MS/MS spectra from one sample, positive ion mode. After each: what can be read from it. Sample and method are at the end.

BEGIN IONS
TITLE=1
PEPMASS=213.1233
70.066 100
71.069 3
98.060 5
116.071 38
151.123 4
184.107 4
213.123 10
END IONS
The ion is C10H17N2O3+. This scan alone may not settle the call. Retention time: 0.3 min.

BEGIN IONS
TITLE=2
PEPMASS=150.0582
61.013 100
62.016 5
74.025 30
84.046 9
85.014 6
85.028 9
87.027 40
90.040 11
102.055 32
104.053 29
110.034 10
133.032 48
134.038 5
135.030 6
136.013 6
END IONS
The ion is C5H12NO2S+. Retention time: 0.3 min.

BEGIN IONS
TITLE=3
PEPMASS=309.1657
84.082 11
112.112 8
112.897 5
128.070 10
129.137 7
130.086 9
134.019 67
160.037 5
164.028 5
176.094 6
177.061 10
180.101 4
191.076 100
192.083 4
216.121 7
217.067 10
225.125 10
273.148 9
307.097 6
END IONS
The ion is C12H25N2O7+. This scan alone may not settle the call. Some main peaks are unassigned, so the spectrum may be mixed. Retention time: 0.2 min.

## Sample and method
Source given for the study: food metagenome
MS platform: maXis
Study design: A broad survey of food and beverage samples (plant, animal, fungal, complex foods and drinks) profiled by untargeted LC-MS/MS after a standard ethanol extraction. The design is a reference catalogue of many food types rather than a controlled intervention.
Material: Soy_sauce
Setting: liquid
Extract: ethanol-water (9:1)
Method: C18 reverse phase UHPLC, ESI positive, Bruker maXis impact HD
Food category: food_source_complex
Title: GFOP - Food - Beverage - Data set 1
MassIVE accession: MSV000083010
